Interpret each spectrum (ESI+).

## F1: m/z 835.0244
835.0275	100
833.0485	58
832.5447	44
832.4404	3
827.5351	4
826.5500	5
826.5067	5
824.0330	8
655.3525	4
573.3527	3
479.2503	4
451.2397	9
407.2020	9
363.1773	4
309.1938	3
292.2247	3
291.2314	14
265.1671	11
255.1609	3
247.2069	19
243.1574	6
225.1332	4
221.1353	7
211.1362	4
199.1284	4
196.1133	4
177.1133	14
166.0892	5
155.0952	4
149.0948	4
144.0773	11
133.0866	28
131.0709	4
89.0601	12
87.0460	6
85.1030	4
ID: Low-mass fragments fit 131.0709 C6H11O3+, 89.0601 C4H9O2+. Possible markers: 89.0601 (polyethylene glycol unit). No confident formula. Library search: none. Eluted at 6.3 min.

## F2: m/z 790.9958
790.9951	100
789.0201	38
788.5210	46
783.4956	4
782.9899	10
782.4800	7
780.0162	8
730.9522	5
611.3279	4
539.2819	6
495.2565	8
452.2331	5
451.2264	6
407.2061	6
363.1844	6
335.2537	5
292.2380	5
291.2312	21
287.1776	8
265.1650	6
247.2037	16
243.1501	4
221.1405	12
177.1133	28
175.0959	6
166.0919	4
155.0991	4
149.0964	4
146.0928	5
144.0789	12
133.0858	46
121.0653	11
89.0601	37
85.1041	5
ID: Low-mass fragments fit 149.0964 C10H13O+, 121.0653 C8H9O+, 89.0601 C4H9O2+. Possible markers: 89.0601 (polyethylene glycol unit). No confident formula. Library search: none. Eluted at 6.3 min.

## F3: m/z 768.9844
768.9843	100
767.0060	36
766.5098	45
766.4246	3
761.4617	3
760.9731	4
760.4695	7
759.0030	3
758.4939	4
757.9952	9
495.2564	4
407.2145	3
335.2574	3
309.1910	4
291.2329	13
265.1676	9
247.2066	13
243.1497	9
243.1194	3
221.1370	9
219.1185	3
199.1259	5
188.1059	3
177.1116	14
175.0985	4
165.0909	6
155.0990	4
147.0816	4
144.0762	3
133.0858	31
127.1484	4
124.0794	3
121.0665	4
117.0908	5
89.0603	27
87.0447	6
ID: Low-mass fragments fit 144.0762 C5H10N3O2+, 127.1484 C9H19+, 89.0603 C4H9O2+, 87.0447 C4H7O2+. Possible markers: 89.0603 (polyethylene glycol unit). No confident formula. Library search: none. Eluted at 6.3 min.

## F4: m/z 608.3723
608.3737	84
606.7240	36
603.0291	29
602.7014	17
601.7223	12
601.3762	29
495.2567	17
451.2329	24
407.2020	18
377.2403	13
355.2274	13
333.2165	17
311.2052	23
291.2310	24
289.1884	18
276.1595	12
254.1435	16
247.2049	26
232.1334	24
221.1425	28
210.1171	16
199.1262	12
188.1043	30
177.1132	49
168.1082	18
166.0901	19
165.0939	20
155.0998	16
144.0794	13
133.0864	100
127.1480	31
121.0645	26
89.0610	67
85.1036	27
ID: Low-mass fragments fit 127.1480 C9H19+. No confident formula. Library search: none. Eluted at 6.2 min.

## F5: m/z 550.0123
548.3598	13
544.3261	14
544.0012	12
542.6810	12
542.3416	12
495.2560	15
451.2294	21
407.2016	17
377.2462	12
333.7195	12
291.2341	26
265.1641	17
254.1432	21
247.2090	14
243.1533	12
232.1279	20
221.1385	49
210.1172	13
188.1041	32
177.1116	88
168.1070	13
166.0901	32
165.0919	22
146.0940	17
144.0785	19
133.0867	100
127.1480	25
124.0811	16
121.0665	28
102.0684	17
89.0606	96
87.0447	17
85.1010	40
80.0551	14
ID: Low-mass fragments fit 127.1480 C9H19+, 87.0447 C4H7O2+, 85.1010 C6H13+. No confident formula. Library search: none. Eluted at 6.2 min.

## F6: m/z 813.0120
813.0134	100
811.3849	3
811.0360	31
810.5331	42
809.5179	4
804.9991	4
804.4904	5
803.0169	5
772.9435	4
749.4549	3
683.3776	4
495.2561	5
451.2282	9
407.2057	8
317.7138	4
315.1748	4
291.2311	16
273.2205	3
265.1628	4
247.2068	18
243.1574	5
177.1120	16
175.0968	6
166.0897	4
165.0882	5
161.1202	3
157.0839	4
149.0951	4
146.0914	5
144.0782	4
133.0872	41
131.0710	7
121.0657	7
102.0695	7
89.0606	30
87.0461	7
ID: Low-mass fragments fit 146.0914 C5H12N3O2+, 131.0710 C6H11O3+. No confident formula. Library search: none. Eluted at 6.2 min.

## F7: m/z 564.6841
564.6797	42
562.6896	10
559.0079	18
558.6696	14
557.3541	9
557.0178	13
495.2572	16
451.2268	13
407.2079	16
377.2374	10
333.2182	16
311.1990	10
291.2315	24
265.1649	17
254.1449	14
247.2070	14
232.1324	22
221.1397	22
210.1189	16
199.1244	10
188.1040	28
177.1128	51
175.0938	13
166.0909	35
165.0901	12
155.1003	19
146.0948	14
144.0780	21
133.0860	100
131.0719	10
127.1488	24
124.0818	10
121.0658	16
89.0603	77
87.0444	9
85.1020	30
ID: Low-mass fragments fit 127.1488 C9H19+, 89.0603 C4H9O2+, 87.0444 C4H7O2+, 85.1020 C6H13+. Possible markers: 89.0603 (polyethylene glycol unit). No confident formula. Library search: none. Eluted at 6.2 min.

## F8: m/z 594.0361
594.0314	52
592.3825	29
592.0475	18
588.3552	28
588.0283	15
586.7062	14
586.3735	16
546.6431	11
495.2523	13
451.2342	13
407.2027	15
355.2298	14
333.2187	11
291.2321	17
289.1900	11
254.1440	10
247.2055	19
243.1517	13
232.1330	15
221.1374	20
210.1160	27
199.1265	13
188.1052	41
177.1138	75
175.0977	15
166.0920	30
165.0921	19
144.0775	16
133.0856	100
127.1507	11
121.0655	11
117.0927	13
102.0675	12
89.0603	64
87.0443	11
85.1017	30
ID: Low-mass fragments fit 121.0655 C8H9O+, 89.0603 C4H9O2+, 87.0443 C4H7O2+, 85.1017 C6H13+. Possible markers: 89.0603 (polyethylene glycol unit). No confident formula. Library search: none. Eluted at 6.2 min.

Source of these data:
Organism: Homo sapiens
Acquired on: maXis impact HD
Preparation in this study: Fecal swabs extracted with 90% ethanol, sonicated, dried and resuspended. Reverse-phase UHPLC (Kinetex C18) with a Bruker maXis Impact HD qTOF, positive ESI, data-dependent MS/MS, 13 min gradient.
Extract: 90% ethanol-water
Method: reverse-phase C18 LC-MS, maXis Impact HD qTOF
Material: stool (fecal swab)
Study: American Gut Phase 1 - Metabolomics
Tags: human, stool, fecal, metabolome
